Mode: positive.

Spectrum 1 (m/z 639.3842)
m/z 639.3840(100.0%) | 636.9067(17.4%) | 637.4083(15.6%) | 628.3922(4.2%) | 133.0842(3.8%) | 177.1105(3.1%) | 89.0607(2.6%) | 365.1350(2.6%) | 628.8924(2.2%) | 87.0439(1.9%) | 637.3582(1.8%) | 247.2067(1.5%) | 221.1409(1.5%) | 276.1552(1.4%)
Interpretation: Small ions: 87.0439 C4H7O2+. Observed at 6.2 min.

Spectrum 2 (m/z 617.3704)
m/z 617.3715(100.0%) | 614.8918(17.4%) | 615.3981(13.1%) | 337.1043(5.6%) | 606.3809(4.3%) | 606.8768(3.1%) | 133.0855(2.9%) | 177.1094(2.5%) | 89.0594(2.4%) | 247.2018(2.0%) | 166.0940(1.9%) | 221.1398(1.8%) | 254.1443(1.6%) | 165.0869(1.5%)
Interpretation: Small ions: 89.0594 C4H9O2+. Observed at 6.2 min.

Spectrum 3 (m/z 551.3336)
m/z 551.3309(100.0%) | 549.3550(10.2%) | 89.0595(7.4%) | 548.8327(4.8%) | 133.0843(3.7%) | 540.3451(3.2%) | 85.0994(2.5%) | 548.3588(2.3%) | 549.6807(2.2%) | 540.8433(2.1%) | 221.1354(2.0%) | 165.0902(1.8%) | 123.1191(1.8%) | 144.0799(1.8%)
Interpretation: Tentative composition C32H48NaO6+. Observed at 6.2 min.

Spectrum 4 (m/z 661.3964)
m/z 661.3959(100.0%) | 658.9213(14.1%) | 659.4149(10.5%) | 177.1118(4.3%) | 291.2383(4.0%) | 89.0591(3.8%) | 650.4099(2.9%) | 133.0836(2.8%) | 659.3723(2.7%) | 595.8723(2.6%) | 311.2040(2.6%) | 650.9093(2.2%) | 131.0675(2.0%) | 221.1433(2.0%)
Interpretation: Small ions: 89.0591 C4H9O2+. Commonly read as 89.0591 (polyethylene glycol unit), though other structures fit. Observed at 6.2 min.

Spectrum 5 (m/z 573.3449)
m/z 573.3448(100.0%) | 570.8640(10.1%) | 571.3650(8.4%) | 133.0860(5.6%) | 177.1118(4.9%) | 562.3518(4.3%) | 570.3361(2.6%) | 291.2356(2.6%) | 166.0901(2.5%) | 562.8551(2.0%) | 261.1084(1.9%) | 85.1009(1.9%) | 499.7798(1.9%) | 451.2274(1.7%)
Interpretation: Small ions: 133.0860 C6H13O3+, 85.1009 C6H13+. Commonly read as 133.0860 (polyethylene glycol unit), though other structures fit. Observed at 6.2 min.

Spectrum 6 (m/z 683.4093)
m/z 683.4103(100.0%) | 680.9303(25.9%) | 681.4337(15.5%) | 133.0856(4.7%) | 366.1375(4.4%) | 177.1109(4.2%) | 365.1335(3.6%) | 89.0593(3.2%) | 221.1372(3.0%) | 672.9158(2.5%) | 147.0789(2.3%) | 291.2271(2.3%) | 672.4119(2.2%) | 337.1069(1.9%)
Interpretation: Small ions: 89.0593 C4H9O2+. Observed at 6.2 min.

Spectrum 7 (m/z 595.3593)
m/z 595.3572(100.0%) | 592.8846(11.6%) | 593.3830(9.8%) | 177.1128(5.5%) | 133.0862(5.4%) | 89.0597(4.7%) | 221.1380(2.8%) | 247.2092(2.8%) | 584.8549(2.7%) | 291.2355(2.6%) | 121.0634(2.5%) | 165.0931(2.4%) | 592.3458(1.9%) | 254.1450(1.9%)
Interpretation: Small ions: 133.0862 C6H13O3+, 89.0597 C4H9O2+. Commonly read as 133.0862 (polyethylene glycol unit), 89.0597 (polyethylene glycol unit), though other structures fit. Observed at 6.2 min.

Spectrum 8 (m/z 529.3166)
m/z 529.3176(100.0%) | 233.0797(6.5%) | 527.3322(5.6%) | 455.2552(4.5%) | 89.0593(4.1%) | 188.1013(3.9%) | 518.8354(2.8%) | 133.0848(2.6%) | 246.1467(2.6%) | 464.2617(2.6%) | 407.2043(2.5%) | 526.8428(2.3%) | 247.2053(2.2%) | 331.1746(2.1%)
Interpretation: Tentative composition C31H45O7+. A better scan would help confirm this. Observed at 6.2 min.

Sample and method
Species: Homo sapiens
MS platform: maXis
Study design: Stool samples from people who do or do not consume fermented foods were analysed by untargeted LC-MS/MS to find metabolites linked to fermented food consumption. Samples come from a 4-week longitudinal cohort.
Material: feces
Title: Danone fermentation study
Accession: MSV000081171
